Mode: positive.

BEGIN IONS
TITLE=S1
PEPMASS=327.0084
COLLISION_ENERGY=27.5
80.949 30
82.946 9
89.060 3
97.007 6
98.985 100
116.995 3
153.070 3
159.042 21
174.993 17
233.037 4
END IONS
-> Tentative composition C9H19Cl3O4P+. The spectrum may be mixed. Retention 1.4 min.

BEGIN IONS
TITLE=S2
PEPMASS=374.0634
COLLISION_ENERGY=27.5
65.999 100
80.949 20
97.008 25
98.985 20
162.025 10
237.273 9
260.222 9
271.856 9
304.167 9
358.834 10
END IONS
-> Reads as inorganic or metal-containing ion. This scan alone may not settle the call. Confidence 0.78. Retention 1.4 min.

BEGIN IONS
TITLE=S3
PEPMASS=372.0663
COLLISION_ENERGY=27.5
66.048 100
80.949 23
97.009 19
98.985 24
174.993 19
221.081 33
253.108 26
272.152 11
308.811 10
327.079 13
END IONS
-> No annotation. The spectrum may be mixed. Retention 1.4 min.

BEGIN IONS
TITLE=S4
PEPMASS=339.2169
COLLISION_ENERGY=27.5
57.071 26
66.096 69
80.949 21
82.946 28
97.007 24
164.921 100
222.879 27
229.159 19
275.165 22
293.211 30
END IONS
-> Tentative composition C19H31O5+. Another ion of the same compound would help confirm this. Some main peaks are unassigned, so the spectrum may be mixed. The spectrum may be mixed. Retention 1.4 min.

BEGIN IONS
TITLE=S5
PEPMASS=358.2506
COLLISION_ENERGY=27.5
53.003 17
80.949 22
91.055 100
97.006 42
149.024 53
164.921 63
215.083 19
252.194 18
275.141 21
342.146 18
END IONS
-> Tentative composition C19H34NO5+. The selected precursor is its M+2 isotope peak. The spectrum may be mixed. Retention 1.4 min.

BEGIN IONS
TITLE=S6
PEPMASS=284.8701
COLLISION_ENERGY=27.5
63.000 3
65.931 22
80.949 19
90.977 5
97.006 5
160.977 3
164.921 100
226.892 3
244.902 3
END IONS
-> Reads as inorganic or metal-containing ion. Confidence 0.80. The spectrum may be mixed. Retention 1.4 min.

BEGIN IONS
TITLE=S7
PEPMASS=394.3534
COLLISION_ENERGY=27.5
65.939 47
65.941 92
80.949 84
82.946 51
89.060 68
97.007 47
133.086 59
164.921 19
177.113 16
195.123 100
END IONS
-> Tentative composition C21H48NO5+. The call may need more than this one scan. Some main peaks are unassigned, so the spectrum may be mixed. Retention 1.4 min.

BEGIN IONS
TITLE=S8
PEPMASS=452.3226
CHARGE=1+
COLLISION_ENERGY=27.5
80.949 20
89.060 60 C4H9O2+
97.006 11
133.086 20 C6H13O3+
145.123 63 C8H17O2+ (*CCOCCOCCCC)
155.070 55 C8H11O3+
163.133 100 C8H19O3+ (*OCCOCCOCCCC)
217.107 29 C10H17O5+
255.160 19
317.197 30
END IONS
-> Likely Bis[2-(2-butoxyethoxy)ethyl] hexandioate, CCCCOCCOCCOC(=O)CCCCC(=O)OCCOCCOCCCC (C22H42O8, [M+NH4]+). Confidence 0.71. Retention 1.4 min.
Candidates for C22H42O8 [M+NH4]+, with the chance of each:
  Bis[2-(2-butoxyethoxy)ethyl] hexandioate, CCCCOCCOCCOC(=O)CCCCC(=O)OCCOCCOCCCC (71%)
  something else (29%)

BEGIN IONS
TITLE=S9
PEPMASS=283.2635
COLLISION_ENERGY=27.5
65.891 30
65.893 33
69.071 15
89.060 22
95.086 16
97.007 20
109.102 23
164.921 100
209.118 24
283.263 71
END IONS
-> Ion formula C18H35O2+; adduct and structure open. This scan alone may not settle the call. Some main peaks are unassigned, so the spectrum may be mixed. The spectrum may be mixed. Retention 1.5 min.

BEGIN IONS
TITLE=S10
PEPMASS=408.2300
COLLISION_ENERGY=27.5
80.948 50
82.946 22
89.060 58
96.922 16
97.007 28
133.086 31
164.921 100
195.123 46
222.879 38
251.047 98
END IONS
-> By mass alone: 133.086 C6H13O3+, 89.060 C4H9O2+. Often a marker: 133.086 (polyethylene glycol unit), 89.060 (polyethylene glycol unit); isomers are possible. The spectrum may be mixed. Retention 1.5 min.

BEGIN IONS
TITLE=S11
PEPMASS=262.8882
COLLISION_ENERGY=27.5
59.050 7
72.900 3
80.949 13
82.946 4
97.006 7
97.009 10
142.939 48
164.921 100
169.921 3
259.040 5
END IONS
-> Reads as inorganic or metal-containing ion. Confidence 0.80. The spectrum may be mixed. Retention 1.5 min.

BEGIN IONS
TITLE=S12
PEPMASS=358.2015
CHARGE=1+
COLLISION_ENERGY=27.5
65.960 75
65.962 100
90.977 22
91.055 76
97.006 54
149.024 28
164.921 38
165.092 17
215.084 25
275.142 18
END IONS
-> Tentative composition C21H28NO4+. This scan alone may not settle the call. Some main peaks are unassigned, so the spectrum may be mixed. Retention 1.5 min.

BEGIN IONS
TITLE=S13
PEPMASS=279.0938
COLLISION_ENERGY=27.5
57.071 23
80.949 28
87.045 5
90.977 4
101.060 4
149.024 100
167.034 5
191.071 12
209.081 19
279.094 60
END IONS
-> Tentative composition C18H16OP+. Some main peaks are unassigned, so the spectrum may be mixed. The spectrum may be mixed. Retention 1.5 min.

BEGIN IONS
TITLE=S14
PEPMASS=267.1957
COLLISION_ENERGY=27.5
57.071 18 C4H9+
80.949 22
98.985 76
137.096 32 C9H13O+ loss of C7H14O2
159.042 17
165.091 49 C10H13O2+ loss of C6H14O
183.102 20 C10H15O3+ loss of C6H12
211.133 100 C12H19O3+ loss of C4H8
239.165 16 C14H23O3+ loss of C2H4
267.195 14 precursor
END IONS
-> C16H27O3+; most likely C16H26O3 as [M+H]+. No structure assigned. Confidence 0.82. The spectrum may be mixed. Retention 1.5 min.

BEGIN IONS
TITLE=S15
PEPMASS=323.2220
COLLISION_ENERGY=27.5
57.071 74 C4H9+
80.949 100
82.946 17
97.009 22
180.895 38
193.123 19 C12H17O2+ loss of C7H14O2
221.118 22 C13H17O3+ loss of C6H14O
249.149 18 C15H21O3+ loss of C4H10O
249.185 17 C16H25O2+ loss of C3H6O2
305.212 32 C19H29O3+ loss of H2O
END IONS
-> Tentative composition C19H31O4+. This scan alone may not settle the call. Confidence 0.76. The spectrum may be mixed. Retention 1.5 min.

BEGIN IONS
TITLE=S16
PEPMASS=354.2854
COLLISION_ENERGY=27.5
57.071 57 C4H9+
59.050 12 C3H7O+
80.949 22
97.007 16
103.076 100 C5H11O2+
207.102 19
231.139 15
249.149 12
253.144 34
291.159 24
END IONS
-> [M+NH4]+ of C17H36O6; best candidate, uncertain: CCCCOCCOCCOCOCCOCCOCCCC. This scan alone may not settle the call. Confidence 0.56. The spectrum may be mixed. Retention 1.5 min.
Candidates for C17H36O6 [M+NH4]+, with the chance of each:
  CCCCOCCOCCOCOCCOCCOCCCC (56%)
  something else (44%)

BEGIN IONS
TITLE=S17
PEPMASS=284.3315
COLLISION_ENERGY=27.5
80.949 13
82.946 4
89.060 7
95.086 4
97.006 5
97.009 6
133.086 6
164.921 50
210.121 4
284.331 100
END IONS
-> Unknown. The spectrum may be mixed. Retention 1.5 min.

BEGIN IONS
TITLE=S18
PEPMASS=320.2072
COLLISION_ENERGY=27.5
71.050 36 C4H7O+ (*C(=O)CCC)
80.949 2
89.060 16 C4H9O2+ (*OC(=O)CCC)
97.007 4
215.128 100 C11H19O4+ loss of C4H11NO2
END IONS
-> Likely Tributyrin (C4:0), CCCC(=O)OCC(COC(=O)CCC)OC(=O)CCC (C15H26O6, [M+NH4]+). Confidence 0.80. Retention 1.5 min.
Candidates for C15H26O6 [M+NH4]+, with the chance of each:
  Tributyrin (C4:0), CCCC(=O)OCC(COC(=O)CCC)OC(=O)CCC (80%)
  2,3-bis(2-methylpropanoyloxy)propyl 2-methylpropanoate, CC(C)C(=O)OCC(COC(=O)C(C)C)OC(=O)C(C)C (4%)
  something else (16%)

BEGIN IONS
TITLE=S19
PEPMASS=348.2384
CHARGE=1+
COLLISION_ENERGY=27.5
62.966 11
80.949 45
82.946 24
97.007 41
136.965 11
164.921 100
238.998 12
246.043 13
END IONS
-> Tentative composition C17H34NO6+. The call may need more than this one scan. Some main peaks are unassigned, so the spectrum may be mixed. Retention 1.5 min.

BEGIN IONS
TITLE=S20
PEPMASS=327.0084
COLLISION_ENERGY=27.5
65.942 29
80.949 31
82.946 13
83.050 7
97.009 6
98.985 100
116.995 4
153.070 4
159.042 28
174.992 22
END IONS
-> Tentative composition C9H19Cl3O4P+. The spectrum may be mixed. Retention 1.6 min.

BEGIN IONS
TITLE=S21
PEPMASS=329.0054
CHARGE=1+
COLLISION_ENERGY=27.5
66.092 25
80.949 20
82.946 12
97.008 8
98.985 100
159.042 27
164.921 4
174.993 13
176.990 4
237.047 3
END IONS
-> Tentative composition C9H19Cl3O4P+. The selected precursor is its M+2 isotope peak. Retention 1.6 min.

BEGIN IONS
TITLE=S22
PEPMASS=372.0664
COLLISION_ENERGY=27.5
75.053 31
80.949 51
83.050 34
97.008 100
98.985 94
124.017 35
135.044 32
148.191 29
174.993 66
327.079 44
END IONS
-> Reads as inorganic or metal-containing ion. This scan alone may not settle the call. Confidence 0.78. The spectrum may be mixed. Retention 1.6 min.

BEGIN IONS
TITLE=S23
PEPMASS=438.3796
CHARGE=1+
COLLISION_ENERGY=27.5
66.045 85
80.949 35
82.946 10
89.060 79
97.006 26
97.009 16
133.086 100
164.921 10
177.113 18
239.150 53 C10H23O6+ loss of C13H29N
END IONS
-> Tentative composition C23H52NO6+. Confidence 0.51. Retention 1.6 min.
Candidates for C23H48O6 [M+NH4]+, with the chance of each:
  2-[2-[2-[2-(2-tridecoxyethoxy)ethoxy]ethoxy]ethoxy]ethanol, CCCCCCCCCCCCCOCCOCCOCCOCCOCCO (11%)
  something else (89%)

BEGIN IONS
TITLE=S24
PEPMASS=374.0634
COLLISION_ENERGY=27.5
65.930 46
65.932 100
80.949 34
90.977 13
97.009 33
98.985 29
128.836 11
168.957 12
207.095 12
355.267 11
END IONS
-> Reads as inorganic or metal-containing ion. This scan alone may not settle the call. Confidence 0.78. Retention 1.6 min.

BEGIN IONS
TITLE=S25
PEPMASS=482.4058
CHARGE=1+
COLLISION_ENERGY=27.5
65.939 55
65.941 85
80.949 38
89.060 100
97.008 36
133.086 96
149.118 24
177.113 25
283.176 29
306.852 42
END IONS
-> C25H56NO7+; most likely C25H52O7 as [M+NH4]+. No structure assigned. Some main peaks are unassigned, so the spectrum may be mixed. Retention 1.6 min.

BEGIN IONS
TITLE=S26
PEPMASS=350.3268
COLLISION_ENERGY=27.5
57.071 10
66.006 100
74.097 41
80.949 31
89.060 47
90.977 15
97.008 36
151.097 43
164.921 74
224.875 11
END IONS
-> Tentative composition C19H44NO4+. Some main peaks are unassigned, so the spectrum may be mixed. The spectrum may be mixed. Retention 1.6 min.

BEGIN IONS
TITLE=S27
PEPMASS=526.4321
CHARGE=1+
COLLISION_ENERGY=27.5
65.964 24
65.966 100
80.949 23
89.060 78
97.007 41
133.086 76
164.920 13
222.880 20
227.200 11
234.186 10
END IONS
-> Ion formula C27H60NO8+; adduct and structure open. This scan alone may not settle the call. Some main peaks are unassigned, so the spectrum may be mixed. Retention 1.6 min.

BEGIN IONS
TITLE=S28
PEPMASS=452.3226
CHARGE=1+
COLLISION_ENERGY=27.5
80.949 21
89.060 69 C4H9O2+
107.071 17 C4H11O3+
133.086 23 C6H13O3+
145.123 68 C8H17O2+ (*CCOCCOCCCC)
155.071 56 C8H11O3+
163.133 100 C8H19O3+ (*OCCOCCOCCCC)
217.108 27 C10H17O5+
255.160 14
317.196 32
END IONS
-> Likely Bis[2-(2-butoxyethoxy)ethyl] hexandioate, CCCCOCCOCCOC(=O)CCCCC(=O)OCCOCCOCCCC (C22H42O8, [M+NH4]+). Confidence 0.71. Retention 1.6 min.
Candidates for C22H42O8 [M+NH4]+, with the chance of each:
  Bis[2-(2-butoxyethoxy)ethyl] hexandioate, CCCCOCCOCCOC(=O)CCCCC(=O)OCCOCCOCCCC (71%)
  something else (29%)

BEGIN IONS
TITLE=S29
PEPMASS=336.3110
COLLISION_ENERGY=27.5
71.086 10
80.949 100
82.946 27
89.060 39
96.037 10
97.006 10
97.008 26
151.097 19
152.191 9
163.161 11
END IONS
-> Tentative composition C18H42NO4+. This scan alone may not settle the call. Some main peaks are unassigned, so the spectrum may be mixed. The spectrum may be mixed. Retention 1.6 min.

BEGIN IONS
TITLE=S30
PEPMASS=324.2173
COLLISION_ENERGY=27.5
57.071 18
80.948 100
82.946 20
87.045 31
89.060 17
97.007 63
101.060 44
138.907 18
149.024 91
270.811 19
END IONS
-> Ion formula C18H30NO4+; adduct and structure open. Some main peaks are unassigned, so the spectrum may be mixed. Retention 1.7 min.

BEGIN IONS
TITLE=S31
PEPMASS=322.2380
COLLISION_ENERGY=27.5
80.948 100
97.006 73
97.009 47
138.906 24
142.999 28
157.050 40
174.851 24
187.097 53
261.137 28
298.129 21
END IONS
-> Tentative composition C19H32NO3+. This scan alone may not settle the call. Some main peaks are unassigned, so the spectrum may be mixed. Retention 1.7 min.

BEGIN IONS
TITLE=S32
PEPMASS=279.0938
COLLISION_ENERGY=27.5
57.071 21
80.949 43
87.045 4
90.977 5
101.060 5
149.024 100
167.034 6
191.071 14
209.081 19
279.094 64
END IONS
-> Tentative composition C18H16OP+. Some main peaks are unassigned, so the spectrum may be mixed. The spectrum may be mixed. Retention 1.7 min.

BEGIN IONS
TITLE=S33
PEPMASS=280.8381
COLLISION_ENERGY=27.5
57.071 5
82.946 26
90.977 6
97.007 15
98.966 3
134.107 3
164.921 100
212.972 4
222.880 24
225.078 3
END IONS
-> Reads as inorganic or metal-containing ion. Confidence 0.80. The spectrum may be mixed. Retention 1.7 min.

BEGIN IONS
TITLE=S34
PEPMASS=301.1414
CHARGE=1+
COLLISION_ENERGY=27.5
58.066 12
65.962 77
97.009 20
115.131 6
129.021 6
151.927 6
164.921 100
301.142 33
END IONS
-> Ion formula C16H22NaO4+; adduct and structure open. Another ion of the same compound would help confirm this. Some main peaks are unassigned, so the spectrum may be mixed. The spectrum may be mixed. Retention 1.7 min.

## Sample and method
Organism or sample type: Homo sapiens
Mass spectrometer: Thermo Q Exactive Orbitrap
Preparation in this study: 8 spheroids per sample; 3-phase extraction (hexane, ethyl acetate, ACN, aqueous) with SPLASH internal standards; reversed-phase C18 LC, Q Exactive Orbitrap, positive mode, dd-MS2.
Treatment: adipogenic differentiation cocktail
Extract: hexane phase
Material: Adipocyte spheroids
Time: day 19
Strain: TERT-hWA
Method: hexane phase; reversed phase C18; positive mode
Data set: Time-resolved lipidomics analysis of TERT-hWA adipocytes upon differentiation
